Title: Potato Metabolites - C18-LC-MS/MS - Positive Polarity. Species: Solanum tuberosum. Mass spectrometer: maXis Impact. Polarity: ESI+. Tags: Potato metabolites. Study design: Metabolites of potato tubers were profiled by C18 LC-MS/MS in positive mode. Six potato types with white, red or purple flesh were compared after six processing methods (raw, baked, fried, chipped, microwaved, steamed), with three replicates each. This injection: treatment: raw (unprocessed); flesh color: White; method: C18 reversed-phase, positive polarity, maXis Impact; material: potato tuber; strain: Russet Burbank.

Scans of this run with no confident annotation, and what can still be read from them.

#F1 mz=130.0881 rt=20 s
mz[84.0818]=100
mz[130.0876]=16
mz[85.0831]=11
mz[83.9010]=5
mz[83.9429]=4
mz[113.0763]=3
Losses from the precursor: CH2O2 to 84.0818. Small ions: 84.0818 C5H10N+. Often a marker: 84.0818 (lysine or pipecolate immonium); isomers are possible. Formula: undetermined. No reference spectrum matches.

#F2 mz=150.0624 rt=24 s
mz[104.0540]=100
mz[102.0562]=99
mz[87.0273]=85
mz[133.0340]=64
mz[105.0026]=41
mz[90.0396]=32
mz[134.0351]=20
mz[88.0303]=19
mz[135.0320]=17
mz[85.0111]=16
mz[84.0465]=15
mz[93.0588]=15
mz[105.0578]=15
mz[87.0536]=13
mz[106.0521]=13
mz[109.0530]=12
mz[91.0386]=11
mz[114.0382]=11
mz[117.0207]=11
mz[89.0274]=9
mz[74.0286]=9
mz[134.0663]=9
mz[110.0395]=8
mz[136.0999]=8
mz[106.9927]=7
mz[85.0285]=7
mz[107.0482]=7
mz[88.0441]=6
Small ions: 91.0386 C3H7O3+. Formula: undetermined. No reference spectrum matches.

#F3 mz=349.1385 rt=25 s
mz[175.1204]=100
mz[245.1277]=29
mz[349.1350]=25 C12H21N4O8+ (precursor)
mz[130.0968]=24 C5H12N3O+
mz[112.0878]=16 C5H10N3+
mz[236.0580]=16
mz[158.0939]=15
mz[190.0508]=12 C10H8NO3+
mz[184.0601]=11 C8H10NO4+
mz[152.0690]=11
mz[176.1283]=11 C8H18NO3+
mz[235.0746]=11
mz[208.0602]=11 C10H10NO4+
mz[136.0656]=10
mz[289.1168]=10
mz[296.0883]=9 C12H14N3O6+ (2 H2O + NH3 lost)
mz[107.0461]=9 C2H7N2O3+
mz[156.0280]=9
mz[116.0716]=9 C5H10NO2+
mz[142.0888]=9
mz[290.0919]=8
mz[162.0578]=8
mz[260.0674]=7 C12H10N3O4+ (H11NO4 lost)
mz[115.0904]=7
mz[138.0193]=7 C6H4NO3+
mz[186.0787]=7
mz[314.0994]=7 C12H16N3O7+ (H2O + NH3 lost)
mz[200.1250]=7
Likely formula C12H20N4O8 ([M+H]+, ion C12H21N4O8+). Class: Carboxylic acids and derivatives. (p = 0.87).
Chance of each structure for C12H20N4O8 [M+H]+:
  0.25 N=C(N)NCCCC(NC(=O)C(O)(CC(=O)O)CC(=O)O)C(=O)O
  0.06 N2-(2-Carboxymethyl-2-hydroxysuccinoyl)arginine, COC(=O)C(O)(CC(=O)O)C(=O)NC(CCCNC(=N)N)C(=O)O
  0.69 not listed

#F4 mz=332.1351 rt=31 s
mz[152.0717]=100 C8H10NO2+
mz[108.0815]=53 C7H10N+
mz[124.0754]=26 C7H10NO+
mz[314.1243]=25 C14H20NO7+ (H2O lost)
mz[136.0760]=14 C8H10NO+
mz[134.0600]=13 C8H8NO+
mz[332.1358]=13 C14H22NO8+ (precursor)
mz[106.0660]=6 C7H8N+
mz[153.0747]=6
mz[109.0863]=4
mz[170.0823]=4
mz[82.0657]=4
mz[315.1363]=4
mz[93.0599]=3
mz[123.0686]=3
mz[121.0651]=3
mz[127.0382]=3
mz[91.0558]=3
mz[154.0860]=3
mz[182.0818]=2
mz[254.1079]=2
mz[108.1176]=2
mz[133.0408]=2
[M+H]+ of C14H21NO8; a weak lead is Pyridoxine + O-Hex, Cc1ncc(COC2OC(CO)C(O)C(O)C2O)c(CO)c1O or something close to it. Class: Pyridines and derivatives. (p = 0.66).
Chance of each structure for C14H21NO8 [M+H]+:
  0.24 Pyridoxine + O-Hex, Cc1ncc(COC2OC(CO)C(O)C(O)C2O)c(CO)c1O
  0.06 Cc1ncc(COCC2OC(O)C(O)C(O)C2O)c(CO)c1O
  0.04 Cc1ncc(COC2(CO)OC(CO)C(O)C2O)c(CO)c1O
  0.66 not listed

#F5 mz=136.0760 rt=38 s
mz[91.0549]=100 C7H7+ (CH3NO lost)
mz[107.0495]=95 C7H7O+ (CH3N lost)
mz[118.0650]=21 C8H8N+ (H2O lost)
mz[92.0569]=20
mz[108.0515]=18
mz[119.0485]=16 C8H7O+ (NH3 lost)
mz[134.0568]=14
mz[110.0573]=10
mz[109.0625]=9
mz[89.0369]=9
mz[94.0408]=9
mz[81.0347]=8 C5H5O+ (C3H5N lost)
mz[120.0459]=8
mz[101.0405]=8
mz[102.0414]=7
mz[121.0664]=7
mz[106.0636]=6
mz[51.0277]=6
mz[93.0557]=5
mz[103.0527]=5
mz[108.8798]=5
mz[117.0560]=5
mz[121.0424]=5
mz[78.0432]=4
mz[120.9702]=4
mz[77.0347]=4
mz[118.9623]=4
The ion is C8H10NO+. A better scan would help confirm this. (p = 0.98)

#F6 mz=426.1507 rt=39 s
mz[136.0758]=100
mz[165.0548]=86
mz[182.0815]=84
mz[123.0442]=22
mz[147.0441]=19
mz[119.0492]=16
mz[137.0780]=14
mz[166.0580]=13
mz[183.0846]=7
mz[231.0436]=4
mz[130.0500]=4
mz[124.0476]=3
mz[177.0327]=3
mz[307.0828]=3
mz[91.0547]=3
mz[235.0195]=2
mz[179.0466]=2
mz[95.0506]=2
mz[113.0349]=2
Tentative formulas, best first: C18H24N3O9+, score 0.25. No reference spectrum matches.

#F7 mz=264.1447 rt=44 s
mz[200.1279]=100 C10H18NO3+ (CH2O2 + H2O lost)
mz[182.1184]=36 C10H16NO2+ (CH6O4 lost)
mz[228.1242]=33 C11H18NO4+ (2 H2O lost)
mz[114.0556]=17 C5H8NO2+
mz[100.1132]=13 C6H14N+
mz[110.0625]=12
mz[164.1046]=11
mz[87.0414]=10
mz[131.0551]=9
mz[128.1062]=9 C7H14NO+
mz[140.1061]=8 C8H14NO+
mz[229.1265]=8
mz[86.0950]=8
mz[115.0330]=8
mz[98.0971]=8 C6H12N+
mz[85.0332]=7
mz[123.0434]=7 C7H7O2+
mz[144.0459]=7
mz[130.0600]=6
mz[132.0673]=6
mz[181.0088]=6
mz[249.1247]=6
mz[140.9899]=6
mz[201.1316]=6
mz[122.0729]=6
mz[91.0530]=6
mz[216.9895]=6
mz[107.0740]=5
Best ion formula, uncertain: C11H22NO6+. (p = 0.75)

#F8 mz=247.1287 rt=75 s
mz[120.0816]=100 C8H10N+
mz[184.0972]=38 C9H14NO3+ (CH5NO2 lost)
mz[107.0512]=20
mz[121.0780]=19
mz[166.0871]=17 C9H12NO2+ (CH7NO3 lost)
mz[84.0464]=15
mz[204.0338]=13
mz[113.1090]=13
mz[138.0887]=13
mz[156.1028]=11 C8H14NO2+ (C2H5NO3 lost)
mz[170.0385]=11
mz[84.9672]=11
mz[110.9728]=10
mz[185.0986]=10
mz[103.0600]=10
mz[85.0277]=9 C4H5O2+
mz[118.0888]=9
mz[222.0423]=9
mz[131.0524]=9
mz[84.0714]=9
mz[132.0490]=8
mz[94.0638]=8
mz[167.0940]=8
mz[230.0992]=8
mz[136.9908]=7
mz[102.0499]=7
mz[208.0220]=7
mz[144.9913]=7
Best ion formula, uncertain: C10H19N2O5+. Class: Carboxylic acids and derivatives. (p = 0.67).
Chance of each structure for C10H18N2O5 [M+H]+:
  0.22 gamma-glutamylvaline, CC(C)C(NC(=O)CCC(N)C(=O)O)C(=O)O
  0.12 2-amino-5-[[(1S)-1-carboxybutyl]amino]-5-oxopentanoic acid, CCCC(NC(=O)CCC(N)C(=O)O)C(=O)O
  0.66 not listed

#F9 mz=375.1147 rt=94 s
mz[110.0351]=100 C4H4N3O+
mz[128.0439]=28
mz[120.0794]=22
mz[243.0719]=22
mz[121.0847]=16
mz[111.0387]=15
mz[197.0699]=13 C12H9N2O+
mz[164.0433]=11
mz[87.0583]=10
mz[167.0961]=9
mz[244.0672]=9 C6H14NO9+
mz[150.0691]=8
mz[97.0649]=7 C6H9O+
mz[188.0470]=7
mz[140.9804]=7
mz[248.0149]=6 C6H6N3O8+
mz[84.0459]=6
mz[176.0607]=6
mz[297.1057]=6
mz[229.0331]=6
mz[124.0357]=6
mz[133.0546]=6
mz[359.0383]=6
mz[116.0725]=6
mz[134.0430]=6
mz[145.0440]=5
mz[225.0628]=5 C8H9N4O4+
mz[152.0460]=5 C6H6N3O2+
Likely formula C13H18N4O9 ([M+H]+, ion C13H19N4O9+). (p = 0.74).
Chance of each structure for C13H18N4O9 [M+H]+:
  0.43 Nc1c(C(=O)NC(CC(=O)O)C(=O)O)ncn1C1OC(CO)C(O)C1O
  0.06 NC(CC(=O)O)C(=O)OCC1OC(n2ccc(NO)nc2=O)C(O)C1O
  0.51 not listed

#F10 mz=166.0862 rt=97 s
mz[120.0804]=100 C8H10N+ (CH2O2 lost)
mz[103.0545]=95 C8H7+ (CH5NO2 lost)
mz[121.0833]=29
mz[104.0559]=21
mz[91.0555]=18 C7H7+ (C2H5NO2 lost)
mz[93.0685]=10
mz[77.0388]=8 C6H5+ (C3H7NO2 lost)
mz[102.0466]=6
mz[119.0720]=6
mz[79.0529]=5
mz[103.0877]=5
mz[90.9676]=4
mz[110.0634]=4
mz[124.0910]=4
mz[120.1214]=4
mz[94.0724]=4
mz[105.0100]=4
mz[105.0562]=3
mz[124.9519]=3
mz[159.9688]=3
mz[118.0636]=3
mz[84.9598]=3
mz[122.0660]=3
mz[80.9630]=3
mz[140.9827]=3
mz[128.9417]=3
mz[147.0238]=2
Tentatively Phenylalanine, NC(Cc1ccccc1)C(=O)O (C9H11NO2, [M+H]+). (p = 0.66).
Chance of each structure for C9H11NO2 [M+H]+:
  0.66 Phenylalanine, NC(Cc1ccccc1)C(=O)O
  0.34 not listed

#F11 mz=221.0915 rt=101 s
mz[132.0441]=100 C8H6NO+ (C3H7NO2 lost)
mz[130.0653]=95 C9H8N+ (C2H5NO3 lost)
mz[158.0593]=68 C10H8NO+ (CH5NO2 lost)
mz[157.0761]=52 C10H9N2+ (CH2O2 + H2O lost)
mz[133.0449]=18
mz[97.9661]=17
mz[159.0647]=15
mz[98.0646]=13
mz[160.0747]=11 C10H10NO+ (CH3NO2 lost)
mz[136.9350]=11
mz[77.0643]=11
mz[79.0529]=11
mz[106.0681]=10
mz[170.9133]=10
mz[204.0747]=10
mz[85.9395]=10
mz[131.0478]=9
mz[149.1021]=9
mz[128.9860]=9
mz[134.0634]=9
mz[162.0553]=9 C9H8NO2+ (C2H5NO lost)
mz[141.0559]=8 C7H9O3+ (C4H4N2 lost)
mz[101.0232]=8 C4H5O3+
mz[137.0699]=8 C7H9N2O+ (C4H4O2 lost)
mz[160.1474]=8
mz[120.0795]=8
mz[202.1110]=8
mz[93.0695]=8 C7H9+
Likely formula C11H12N2O3 ([M+H]+, ion C11H13N2O3+). (p = 0.80)

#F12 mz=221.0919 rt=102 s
mz[130.0648]=100 C9H8N+ (C2H5NO3 lost)
mz[132.0440]=81 C8H6NO+ (C3H7NO2 lost)
mz[158.0599]=72 C10H8NO+ (CH5NO2 lost)
mz[157.0752]=44 C10H9N2+ (CH2O2 + H2O lost)
mz[131.0666]=17
mz[133.0458]=16
mz[159.0625]=16
mz[175.0851]=16
mz[115.0586]=12
mz[85.0698]=10
mz[134.0599]=10 C8H8NO+ (C3H5NO2 lost)
mz[162.0552]=9 C9H8NO2+ (C2H5NO lost)
mz[107.0505]=9
mz[109.9946]=8
mz[186.0554]=8 C11H8NO2+ (H2O + NH3 lost)
mz[94.0670]=7
mz[140.0470]=7
mz[91.0567]=7
mz[104.0510]=7
mz[132.9622]=7
mz[103.0558]=6
mz[118.0639]=6
mz[156.0702]=6
mz[130.1072]=6
mz[120.0882]=6
mz[135.0383]=6
mz[209.0873]=6
mz[132.0710]=6
Tentatively Oxindolylalanine, NC(CC1C(=O)Nc2ccccc21)C(=O)O (C11H12N2O3, [M+H]+). (p = 0.52).
Chance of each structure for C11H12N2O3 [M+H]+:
  0.52 Oxindolylalanine, NC(CC1C(=O)Nc2ccccc21)C(=O)O
  0.03 2-amino-3-(3-hydroxyindol-3-yl)propanoic acid, NC(CC1(O)C=Nc2ccccc21)C(=O)O
  0.03 NC1CC2(O)C(O)c3ccccc3N2C1=O (in silico)
  0.42 not listed

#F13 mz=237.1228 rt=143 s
mz[120.0810]=100 C8H10N+
mz[103.0544]=25 C8H7+
mz[121.0827]=17
mz[104.0559]=11
mz[119.0754]=10
mz[185.9727]=10
mz[183.9177]=10
mz[209.0328]=10
mz[190.9315]=9
mz[219.0860]=9
mz[98.9745]=8
mz[140.9664]=8
mz[134.0651]=7
mz[93.0715]=7
mz[152.0129]=7
mz[124.0387]=7 C6H6NO2+
mz[137.0224]=7 C7H5O3+
mz[228.9357]=7
mz[164.8977]=6
mz[172.9157]=6
mz[130.0597]=6
mz[132.9623]=6
mz[144.0329]=6
mz[184.9490]=6
mz[116.9884]=6
mz[176.9789]=6
mz[144.0497]=6
mz[162.0555]=6 C9H8NO2+ (C3H9NO lost)
Likely formula C12H16N2O3 ([M+H]+, ion C12H17N2O3+). Class: Carboxylic acids and derivatives. (p = 0.85)

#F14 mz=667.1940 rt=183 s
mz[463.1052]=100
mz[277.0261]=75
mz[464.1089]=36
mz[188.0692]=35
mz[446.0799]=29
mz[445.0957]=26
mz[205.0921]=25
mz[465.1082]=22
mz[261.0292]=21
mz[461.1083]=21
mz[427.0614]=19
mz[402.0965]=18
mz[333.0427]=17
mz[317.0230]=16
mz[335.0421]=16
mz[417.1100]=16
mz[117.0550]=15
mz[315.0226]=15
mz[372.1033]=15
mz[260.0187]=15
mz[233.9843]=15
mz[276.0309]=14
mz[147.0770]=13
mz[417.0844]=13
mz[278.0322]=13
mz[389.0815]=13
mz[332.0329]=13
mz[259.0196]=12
Small ions: 117.0550 C5H9O3+. Formula: undetermined. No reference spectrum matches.

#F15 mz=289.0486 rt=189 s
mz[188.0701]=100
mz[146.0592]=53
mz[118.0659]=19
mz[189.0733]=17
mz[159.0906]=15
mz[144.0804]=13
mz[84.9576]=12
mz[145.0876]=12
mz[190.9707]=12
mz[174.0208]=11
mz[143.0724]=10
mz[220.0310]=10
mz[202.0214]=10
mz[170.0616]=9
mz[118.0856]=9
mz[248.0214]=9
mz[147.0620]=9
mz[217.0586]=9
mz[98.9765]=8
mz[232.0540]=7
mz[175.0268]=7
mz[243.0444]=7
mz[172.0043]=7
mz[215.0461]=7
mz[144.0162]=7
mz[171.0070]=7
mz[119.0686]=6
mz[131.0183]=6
Small ions: 144.0804 C10H10N+, 118.0659 C8H8N+. Formula: undetermined. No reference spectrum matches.

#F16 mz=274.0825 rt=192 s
mz[228.0775]=100 C12H10N3O2+ (CH2O2 lost)
mz[200.0790]=34
mz[229.0783]=34
mz[274.0825]=33 C13H12N3O4+ (precursor)
mz[203.0810]=29 C11H11N2O2+ (C2HNO2 lost)
mz[176.0718]=22 C10H10NO2+ (C3H2N2O2 lost)
mz[182.0708]=18 C11H8N3+ (C2H4O4 lost)
mz[201.0662]=17 C11H9N2O2+ (C2H3NO2 lost)
mz[160.0390]=17 C9H6NO2+
mz[230.0931]=14 C12H12N3O2+ (CO2 lost)
mz[187.0644]=12 C11H9NO2+•
mz[131.0593]=12 C8H7N2+
mz[174.0573]=11
mz[213.0653]=11 C12H9N2O2+ (CH3NO2 lost)
mz[188.0690]=10
mz[186.0564]=9 C11H8NO2+ (C2H4N2O2 lost)
mz[156.0386]=8
mz[249.0307]=8
mz[211.0673]=8
mz[109.1040]=7
mz[173.0674]=7
mz[133.1010]=7
mz[186.9284]=7
mz[157.0675]=7
mz[148.0843]=7
mz[162.0551]=7 C9H8NO2+
mz[185.0790]=7
mz[199.0661]=7
Likely formula C13H11N3O4 ([M+H]+, ion C13H12N3O4+). (p = 0.79)

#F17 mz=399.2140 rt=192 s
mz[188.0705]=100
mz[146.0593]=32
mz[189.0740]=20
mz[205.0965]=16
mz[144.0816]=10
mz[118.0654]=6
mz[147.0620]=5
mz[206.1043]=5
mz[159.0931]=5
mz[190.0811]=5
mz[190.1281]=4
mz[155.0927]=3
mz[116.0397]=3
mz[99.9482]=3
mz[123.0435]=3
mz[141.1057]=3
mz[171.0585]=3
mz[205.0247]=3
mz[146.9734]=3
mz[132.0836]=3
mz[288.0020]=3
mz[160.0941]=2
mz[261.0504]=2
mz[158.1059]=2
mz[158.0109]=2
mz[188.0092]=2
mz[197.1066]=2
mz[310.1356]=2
Small ions: 144.0816 C10H10N+, 118.0654 C8H8N+. Formula: undetermined. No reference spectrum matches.

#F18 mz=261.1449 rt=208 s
mz[84.0449]=100 C4H6NO+
mz[198.1119]=74 C10H16NO3+ (CH5NO2 lost)
mz[130.0506]=64 C5H8NO3+
mz[86.0969]=55 C5H12N+
mz[170.1176]=44 C9H16NO2+ (C2H5NO3 lost)
mz[132.1026]=34 C6H14NO2+
mz[244.1164]=32 C11H18NO5+ (NH3 lost)
mz[84.0650]=30
mz[199.1162]=22
mz[110.0719]=21
mz[102.0552]=20 C4H8NO2+
mz[85.0479]=20
mz[152.1071]=18 C9H14NO+
mz[131.0520]=17
mz[83.0623]=16
mz[197.1267]=16
mz[153.1106]=16
mz[256.0578]=13
mz[103.0603]=13
mz[151.1213]=12
mz[108.0804]=12 C7H10N+
mz[121.0489]=11 C4H9O4+
mz[116.0568]=10
mz[142.0455]=10
mz[143.1513]=10
mz[171.1188]=10
mz[211.0825]=10 C10H13NO4+•
mz[134.0720]=10 C9H10O+•
[M+H]+ of C11H20N2O5; a weak lead is gamma-Glutamylleucine, CC(C)CC(NC(=O)CCC(N)C(=O)O)C(=O)O or something close to it. Class: Carboxylic acids and derivatives. (p = 0.58).
Chance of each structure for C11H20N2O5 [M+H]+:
  0.34 gamma-Glutamylleucine, CC(C)CC(NC(=O)CCC(N)C(=O)O)C(=O)O
  0.28 gamma-Glu-Ile, CCC(C)C(NC(=O)CCC(N)C(=O)O)C(=O)O
  0.05 Glu-Leu, CC(C)CC(NC(=O)C(N)CCC(=O)O)C(=O)O
  0.33 not listed

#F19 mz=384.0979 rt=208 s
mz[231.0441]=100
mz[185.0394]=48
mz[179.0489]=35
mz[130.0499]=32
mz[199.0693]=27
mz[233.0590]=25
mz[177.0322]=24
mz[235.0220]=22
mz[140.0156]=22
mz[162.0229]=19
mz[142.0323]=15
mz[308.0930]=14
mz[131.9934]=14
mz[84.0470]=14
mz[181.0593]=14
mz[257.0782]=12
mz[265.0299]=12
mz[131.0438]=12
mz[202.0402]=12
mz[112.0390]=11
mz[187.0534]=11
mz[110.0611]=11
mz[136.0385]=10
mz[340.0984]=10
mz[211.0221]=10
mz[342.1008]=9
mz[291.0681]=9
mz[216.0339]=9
Small ions: 130.0499 C5H8NO3+, 112.0390 C5H6NO2+, 110.0611 C6H8NO+. Formula: undetermined. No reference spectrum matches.
